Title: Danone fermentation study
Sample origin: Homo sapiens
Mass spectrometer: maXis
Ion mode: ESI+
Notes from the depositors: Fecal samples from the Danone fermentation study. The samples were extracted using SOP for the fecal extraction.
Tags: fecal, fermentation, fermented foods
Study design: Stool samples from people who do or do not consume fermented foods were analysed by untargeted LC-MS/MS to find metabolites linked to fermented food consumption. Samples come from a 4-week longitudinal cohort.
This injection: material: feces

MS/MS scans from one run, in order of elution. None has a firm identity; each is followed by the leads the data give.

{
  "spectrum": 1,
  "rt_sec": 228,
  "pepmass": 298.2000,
  "peaks": [[140.1137, 0.09], [142.1260, 0.10], [152.1034, 0.14], [163.0751, 0.17, "C10H11O2+"], [166.0837, 0.10], [166.1520, 0.09], [196.0951, 0.35, "C10H14NO3+"], [197.0109, 0.09], [208.1303, 0.09], [215.0224, 0.18], [239.1167, 0.13], [248.0511, 0.12], [249.1482, 0.11], [252.1571, 1.00, "C14H22NO3+"], [253.1766, 0.16], [279.1157, 0.17], [296.1025, 0.13], [298.2037, 0.20]]
}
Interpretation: Best ion formula, uncertain: C16H28NO4+. A better scan would help confirm this. Estimated probability 0.89.

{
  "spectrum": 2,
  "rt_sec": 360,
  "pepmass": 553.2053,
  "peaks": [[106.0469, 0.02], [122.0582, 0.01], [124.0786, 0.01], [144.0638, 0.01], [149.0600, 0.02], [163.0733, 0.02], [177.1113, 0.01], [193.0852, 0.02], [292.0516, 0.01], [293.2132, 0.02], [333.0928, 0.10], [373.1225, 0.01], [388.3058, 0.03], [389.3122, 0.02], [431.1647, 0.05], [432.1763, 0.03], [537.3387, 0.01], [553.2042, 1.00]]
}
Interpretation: Formula: undetermined. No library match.

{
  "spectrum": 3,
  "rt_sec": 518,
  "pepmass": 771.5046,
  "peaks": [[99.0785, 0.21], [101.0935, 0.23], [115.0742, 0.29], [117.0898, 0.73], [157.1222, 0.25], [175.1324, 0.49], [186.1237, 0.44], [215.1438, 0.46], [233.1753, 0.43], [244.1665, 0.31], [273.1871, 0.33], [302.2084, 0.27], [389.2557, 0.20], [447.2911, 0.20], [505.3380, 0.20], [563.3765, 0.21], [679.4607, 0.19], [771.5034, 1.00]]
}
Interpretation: Low-mass fragments fit 117.0898 C6H13O2+, 115.0742 C6H11O2+. Formula: undetermined. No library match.

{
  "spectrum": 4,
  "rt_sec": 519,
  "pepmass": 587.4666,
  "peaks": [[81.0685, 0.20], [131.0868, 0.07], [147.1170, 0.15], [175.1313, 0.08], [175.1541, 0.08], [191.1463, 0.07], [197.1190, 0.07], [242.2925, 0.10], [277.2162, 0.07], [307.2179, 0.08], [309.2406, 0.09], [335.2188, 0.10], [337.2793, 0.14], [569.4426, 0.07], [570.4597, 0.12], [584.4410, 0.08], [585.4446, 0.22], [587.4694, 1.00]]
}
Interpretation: Formula: undetermined. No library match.

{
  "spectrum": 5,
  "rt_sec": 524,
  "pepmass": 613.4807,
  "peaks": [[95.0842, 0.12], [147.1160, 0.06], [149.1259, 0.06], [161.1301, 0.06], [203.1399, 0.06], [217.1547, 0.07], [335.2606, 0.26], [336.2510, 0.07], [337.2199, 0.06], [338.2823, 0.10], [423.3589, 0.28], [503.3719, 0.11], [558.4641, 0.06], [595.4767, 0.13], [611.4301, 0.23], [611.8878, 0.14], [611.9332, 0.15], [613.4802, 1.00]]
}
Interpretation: Best ion formula, uncertain: C39H65O5+.

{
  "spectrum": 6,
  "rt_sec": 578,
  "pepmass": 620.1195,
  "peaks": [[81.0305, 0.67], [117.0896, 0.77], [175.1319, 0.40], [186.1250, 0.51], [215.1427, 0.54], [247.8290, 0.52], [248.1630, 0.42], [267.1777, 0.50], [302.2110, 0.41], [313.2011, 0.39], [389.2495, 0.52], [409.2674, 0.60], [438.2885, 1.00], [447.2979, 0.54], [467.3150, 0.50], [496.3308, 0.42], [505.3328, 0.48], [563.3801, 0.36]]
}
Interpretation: Formula: undetermined. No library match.

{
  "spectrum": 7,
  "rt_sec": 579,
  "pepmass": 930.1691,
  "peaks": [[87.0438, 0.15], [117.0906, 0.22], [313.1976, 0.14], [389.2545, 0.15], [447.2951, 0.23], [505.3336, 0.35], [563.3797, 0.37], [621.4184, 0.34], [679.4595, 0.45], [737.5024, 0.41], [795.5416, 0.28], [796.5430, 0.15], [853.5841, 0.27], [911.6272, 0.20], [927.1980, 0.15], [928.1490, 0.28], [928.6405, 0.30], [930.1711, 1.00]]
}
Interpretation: Low-mass fragments fit 117.0906 C6H13O2+, 87.0438 C4H7O2+. Formula: undetermined. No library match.
